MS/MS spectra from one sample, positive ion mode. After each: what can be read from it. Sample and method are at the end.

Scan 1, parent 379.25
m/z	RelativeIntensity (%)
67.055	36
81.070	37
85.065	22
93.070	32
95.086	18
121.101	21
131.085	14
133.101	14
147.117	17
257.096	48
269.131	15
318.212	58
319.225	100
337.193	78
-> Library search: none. Formula: undetermined. Low-mass fragments fit 147.117 C11H15+, 131.085 C10H11+, 95.086 C7H11+, 93.070 C7H9+, 85.065 C5H9O+, 81.070 C6H9+, 67.055 C5H7+. Elutes at 5.4 min.

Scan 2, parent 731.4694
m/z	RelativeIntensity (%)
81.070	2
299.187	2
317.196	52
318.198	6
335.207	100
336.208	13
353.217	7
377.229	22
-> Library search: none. Formula: undetermined. Elutes at 5.4 min.

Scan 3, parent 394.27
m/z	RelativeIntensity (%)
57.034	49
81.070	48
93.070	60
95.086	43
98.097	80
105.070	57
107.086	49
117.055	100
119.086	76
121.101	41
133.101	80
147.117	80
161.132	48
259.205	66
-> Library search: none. Formula: undetermined. Low-mass fragments fit 161.132 C12H17+, 147.117 C11H15+, 119.086 C9H11+, 117.055 C5H9O3+, 107.086 C8H11+, 105.070 C8H9+, 98.097 C6H12N+, 95.086 C7H11+, 93.070 C7H9+, 81.070 C6H9+, 57.034 C3H5O+. Elutes at 5.6 min.

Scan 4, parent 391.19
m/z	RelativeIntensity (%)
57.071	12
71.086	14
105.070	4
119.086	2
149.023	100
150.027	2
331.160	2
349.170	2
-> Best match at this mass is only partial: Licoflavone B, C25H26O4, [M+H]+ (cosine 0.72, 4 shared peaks). Formula: undetermined. Low-mass fragments fit 71.086 C5H11+, 57.071 C4H9+. Elutes at 5.6 min.

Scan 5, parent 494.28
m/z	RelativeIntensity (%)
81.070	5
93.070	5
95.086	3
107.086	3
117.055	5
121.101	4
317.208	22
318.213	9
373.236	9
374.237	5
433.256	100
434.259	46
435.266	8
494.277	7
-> Likely formula C25H42O8 ([M+Na]+, ion C25H42NaO8+). The selected precursor is its M+1 isotope peak. Elutes at 5.6 min.

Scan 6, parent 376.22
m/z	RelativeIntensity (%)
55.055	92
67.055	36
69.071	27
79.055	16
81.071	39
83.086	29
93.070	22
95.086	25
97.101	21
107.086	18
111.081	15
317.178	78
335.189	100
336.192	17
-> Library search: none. Formula: undetermined. Low-mass fragments fit 111.081 C7H11O+, 107.086 C8H11+, 97.101 C7H13+, 95.086 C7H11+, 93.070 C7H9+, 83.086 C6H11+, 81.071 C6H9+, 79.055 C6H7+, 69.071 C5H9+, 67.055 C5H7+, 55.055 C4H7+. Elutes at 5.7 min.

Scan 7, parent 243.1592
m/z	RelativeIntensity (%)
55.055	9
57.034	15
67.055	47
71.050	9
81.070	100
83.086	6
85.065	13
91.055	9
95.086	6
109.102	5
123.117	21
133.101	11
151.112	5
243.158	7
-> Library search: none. Formula: undetermined. Low-mass fragments fit 123.117 C9H15+, 109.102 C8H13+, 95.086 C7H11+, 85.065 C5H9O+, 83.086 C6H11+, 81.070 C6H9+, 71.050 C4H7O+, 67.055 C5H7+, 57.034 C3H5O+, 55.055 C4H7+. Elutes at 5.8 min.

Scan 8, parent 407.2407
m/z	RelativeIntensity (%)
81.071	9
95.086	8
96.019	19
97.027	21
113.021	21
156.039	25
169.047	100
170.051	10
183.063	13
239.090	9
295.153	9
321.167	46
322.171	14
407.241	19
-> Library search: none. Formula: undetermined. Low-mass fragments fit 95.086 C7H11+, 81.071 C6H9+. Elutes at 5.8 min.

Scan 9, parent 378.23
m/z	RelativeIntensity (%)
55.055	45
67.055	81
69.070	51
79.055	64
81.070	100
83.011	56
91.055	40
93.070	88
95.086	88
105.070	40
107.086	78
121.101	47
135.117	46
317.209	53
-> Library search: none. Formula: undetermined. Low-mass fragments fit 107.086 C8H11+, 105.070 C8H9+, 95.086 C7H11+, 93.070 C7H9+, 91.055 C7H7+, 81.070 C6H9+, 79.055 C6H7+, 69.070 C5H9+, 67.055 C5H7+, 55.055 C4H7+. Elutes at 5.9 min.

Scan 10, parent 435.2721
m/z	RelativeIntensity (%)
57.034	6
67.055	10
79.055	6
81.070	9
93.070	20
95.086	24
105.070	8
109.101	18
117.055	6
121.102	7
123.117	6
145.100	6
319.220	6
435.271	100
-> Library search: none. Formula: undetermined. Low-mass fragments fit 123.117 C9H15+, 117.055 C5H9O3+, 109.101 C8H13+, 105.070 C8H9+, 95.086 C7H11+, 93.070 C7H9+, 81.070 C6H9+, 79.055 C6H7+, 67.055 C5H7+, 57.034 C3H5O+. Elutes at 5.9 min.

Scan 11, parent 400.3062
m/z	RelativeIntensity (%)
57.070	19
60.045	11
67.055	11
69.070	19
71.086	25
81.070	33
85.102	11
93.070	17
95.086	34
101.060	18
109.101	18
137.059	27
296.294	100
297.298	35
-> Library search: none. Formula: undetermined. Low-mass fragments fit 109.101 C8H13+, 101.060 C5H9O2+, 95.086 C7H11+, 93.070 C7H9+, 85.102 C6H13+, 81.070 C6H9+, 71.086 C5H11+, 69.070 C5H9+, 67.055 C5H7+, 60.045 C2H6NO+, 57.070 C4H9+. Elutes at 5.9 min.

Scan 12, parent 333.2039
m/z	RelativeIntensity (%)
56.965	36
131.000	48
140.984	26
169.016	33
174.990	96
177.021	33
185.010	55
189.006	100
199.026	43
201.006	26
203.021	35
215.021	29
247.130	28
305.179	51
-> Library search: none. Formula: undetermined. Elutes at 6.2 min.

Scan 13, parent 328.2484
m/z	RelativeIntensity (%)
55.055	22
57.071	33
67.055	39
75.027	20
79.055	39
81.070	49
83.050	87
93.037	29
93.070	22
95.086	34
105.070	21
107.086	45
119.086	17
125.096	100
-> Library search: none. Formula: undetermined. Low-mass fragments fit 119.086 C9H11+, 107.086 C8H11+, 105.070 C8H9+, 95.086 C7H11+, 93.070 C7H9+, 83.050 C5H7O+, 81.070 C6H9+, 79.055 C6H7+, 67.055 C5H7+, 57.071 C4H9+, 55.055 C4H7+. Elutes at 6.2 min.

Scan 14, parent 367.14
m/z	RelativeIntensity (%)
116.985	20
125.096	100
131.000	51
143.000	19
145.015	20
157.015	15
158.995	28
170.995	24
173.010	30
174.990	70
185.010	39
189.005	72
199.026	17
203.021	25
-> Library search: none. Formula: undetermined. Elutes at 6.2 min.

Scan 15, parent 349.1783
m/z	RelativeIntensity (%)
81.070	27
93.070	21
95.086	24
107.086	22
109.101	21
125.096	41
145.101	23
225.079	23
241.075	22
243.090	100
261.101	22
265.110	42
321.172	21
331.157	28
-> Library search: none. Formula: undetermined. Low-mass fragments fit 145.101 C11H13+, 125.096 C8H13O+, 109.101 C8H13+, 107.086 C8H11+, 95.086 C7H11+, 93.070 C7H9+, 81.070 C6H9+. Elutes at 6.2 min.

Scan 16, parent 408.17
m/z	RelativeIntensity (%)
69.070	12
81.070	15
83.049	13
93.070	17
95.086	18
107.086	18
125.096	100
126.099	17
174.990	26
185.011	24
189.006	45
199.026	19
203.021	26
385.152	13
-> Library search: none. Formula: undetermined. Low-mass fragments fit 107.086 C8H11+, 95.086 C7H11+, 93.070 C7H9+, 83.049 C5H7O+, 81.070 C6H9+, 69.070 C5H9+. Elutes at 6.2 min.

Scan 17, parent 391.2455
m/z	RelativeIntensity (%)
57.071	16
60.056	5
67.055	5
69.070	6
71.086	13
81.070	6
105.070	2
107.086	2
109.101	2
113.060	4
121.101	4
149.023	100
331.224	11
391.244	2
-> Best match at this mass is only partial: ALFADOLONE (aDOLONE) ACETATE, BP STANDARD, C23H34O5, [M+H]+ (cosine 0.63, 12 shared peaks). Formula: undetermined. Low-mass fragments fit 81.070 C6H9+, 71.086 C5H11+, 69.070 C5H9+, 57.071 C4H9+. Elutes at 6.3 min.

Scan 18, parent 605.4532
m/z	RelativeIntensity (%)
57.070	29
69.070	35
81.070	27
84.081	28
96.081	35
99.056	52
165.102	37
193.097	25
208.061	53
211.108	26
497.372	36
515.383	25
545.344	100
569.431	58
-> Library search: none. Formula: undetermined. Low-mass fragments fit 99.056 C4H7N2O+, 96.081 C6H10N+, 84.081 C5H10N+, 81.070 C6H9+, 69.070 C5H9+, 57.070 C4H9+. Elutes at 6.4 min.

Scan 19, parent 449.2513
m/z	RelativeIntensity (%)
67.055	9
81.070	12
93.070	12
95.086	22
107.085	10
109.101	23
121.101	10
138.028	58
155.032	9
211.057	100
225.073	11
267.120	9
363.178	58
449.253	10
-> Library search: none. Formula: undetermined. Low-mass fragments fit 109.101 C8H13+, 107.085 C8H11+, 95.086 C7H11+, 93.070 C7H9+, 81.070 C6H9+, 67.055 C5H7+. Elutes at 6.4 min.

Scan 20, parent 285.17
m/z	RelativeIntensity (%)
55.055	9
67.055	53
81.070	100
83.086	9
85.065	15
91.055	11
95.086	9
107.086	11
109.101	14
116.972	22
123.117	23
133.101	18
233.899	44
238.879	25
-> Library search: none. Formula: undetermined. Low-mass fragments fit 123.117 C9H15+, 109.101 C8H13+, 107.086 C8H11+, 95.086 C7H11+, 91.055 C7H7+, 85.065 C5H9O+, 83.086 C6H11+, 81.070 C6H9+, 67.055 C5H7+, 55.055 C4H7+. Elutes at 6.4 min.

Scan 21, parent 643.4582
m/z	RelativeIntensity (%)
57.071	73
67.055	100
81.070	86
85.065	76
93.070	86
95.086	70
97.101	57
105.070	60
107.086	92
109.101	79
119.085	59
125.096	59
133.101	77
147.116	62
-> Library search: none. Formula: undetermined. Low-mass fragments fit 147.116 C11H15+, 125.096 C8H13O+, 119.085 C9H11+, 109.101 C8H13+, 107.086 C8H11+, 105.070 C8H9+, 97.101 C7H13+, 95.086 C7H11+, 93.070 C7H9+, 85.065 C5H9O+, 81.070 C6H9+, 67.055 C5H7+, 57.071 C4H9+. Elutes at 6.4 min.

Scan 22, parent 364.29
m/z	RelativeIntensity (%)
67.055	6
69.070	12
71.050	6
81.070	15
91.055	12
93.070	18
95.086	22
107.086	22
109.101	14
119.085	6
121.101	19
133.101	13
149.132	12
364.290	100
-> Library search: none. Formula: undetermined. Low-mass fragments fit 149.132 C11H17+, 119.085 C9H11+, 109.101 C8H13+, 107.086 C8H11+, 95.086 C7H11+, 93.070 C7H9+, 91.055 C7H7+, 81.070 C6H9+, 71.050 C4H7O+, 69.070 C5H9+, 67.055 C5H7+. Elutes at 6.4 min.

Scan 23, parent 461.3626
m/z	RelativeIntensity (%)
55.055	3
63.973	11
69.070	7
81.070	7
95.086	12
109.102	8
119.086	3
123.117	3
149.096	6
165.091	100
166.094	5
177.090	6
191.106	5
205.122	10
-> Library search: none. Formula: undetermined. Low-mass fragments fit 109.102 C8H13+, 95.086 C7H11+, 81.070 C6H9+, 69.070 C5H9+. Elutes at 6.5 min.

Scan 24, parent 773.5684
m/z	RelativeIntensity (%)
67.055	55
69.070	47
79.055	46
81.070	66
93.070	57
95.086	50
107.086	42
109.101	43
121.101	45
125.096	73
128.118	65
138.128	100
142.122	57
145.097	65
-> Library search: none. Formula: undetermined. Low-mass fragments fit 145.097 C6H13N2O2+, 138.128 C9H16N+, 128.118 C6H14N3+, 125.096 C8H13O+, 109.101 C8H13+, 107.086 C8H11+, 95.086 C7H11+, 93.070 C7H9+, 81.070 C6H9+, 79.055 C6H7+, 69.070 C5H9+, 67.055 C5H7+. Elutes at 6.6 min.

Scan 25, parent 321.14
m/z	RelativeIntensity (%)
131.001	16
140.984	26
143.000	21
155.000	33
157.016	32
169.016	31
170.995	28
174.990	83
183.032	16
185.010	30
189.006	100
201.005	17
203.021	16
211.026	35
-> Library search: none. Formula: undetermined. Elutes at 6.6 min.

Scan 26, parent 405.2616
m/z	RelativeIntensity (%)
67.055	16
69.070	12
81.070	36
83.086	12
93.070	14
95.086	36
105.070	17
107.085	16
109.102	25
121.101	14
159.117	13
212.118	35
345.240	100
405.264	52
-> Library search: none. Formula: undetermined. Low-mass fragments fit 159.117 C12H15+, 109.102 C8H13+, 107.085 C8H11+, 105.070 C8H9+, 95.086 C7H11+, 93.070 C7H9+, 83.086 C6H11+, 81.070 C6H9+, 69.070 C5H9+, 67.055 C5H7+. Elutes at 6.6 min.

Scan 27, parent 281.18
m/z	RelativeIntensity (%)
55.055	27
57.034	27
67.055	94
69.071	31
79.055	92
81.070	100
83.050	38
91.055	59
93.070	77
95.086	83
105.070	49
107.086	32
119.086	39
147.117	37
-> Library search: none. Formula: undetermined. Low-mass fragments fit 147.117 C11H15+, 119.086 C9H11+, 107.086 C8H11+, 105.070 C8H9+, 95.086 C7H11+, 93.070 C7H9+, 91.055 C7H7+, 81.070 C6H9+, 79.055 C6H7+, 69.071 C5H9+, 67.055 C5H7+, 57.034 C3H5O+, 55.055 C4H7+. Elutes at 6.7 min.

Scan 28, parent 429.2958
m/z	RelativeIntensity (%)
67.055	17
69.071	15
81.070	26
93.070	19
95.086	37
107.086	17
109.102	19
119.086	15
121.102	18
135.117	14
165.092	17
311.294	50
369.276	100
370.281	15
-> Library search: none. Formula: undetermined. Low-mass fragments fit 165.092 C10H13O2+, 119.086 C9H11+, 109.102 C8H13+, 107.086 C8H11+, 95.086 C7H11+, 93.070 C7H9+, 81.070 C6H9+, 69.071 C5H9+, 67.055 C5H7+. Elutes at 6.7 min.

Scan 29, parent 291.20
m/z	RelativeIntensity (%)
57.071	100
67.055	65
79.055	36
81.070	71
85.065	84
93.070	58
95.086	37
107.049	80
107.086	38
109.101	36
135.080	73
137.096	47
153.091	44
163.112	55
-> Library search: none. Formula: undetermined. Low-mass fragments fit 85.065 C5H9O+, 81.070 C6H9+, 79.055 C6H7+, 67.055 C5H7+, 57.071 C4H9+. Elutes at 6.7 min.

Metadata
Species: Euphorbiaceae
MS platform: Q-Exactive Plus
Preparation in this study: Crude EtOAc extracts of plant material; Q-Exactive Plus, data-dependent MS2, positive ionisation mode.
Method: Q-Exactive Plus, ddMS2, positive mode
Material: plant crude extract
Setting: New Caledonia
Extract: ethyl acetate
Title: New Caledonian Euphorbiaceae part1
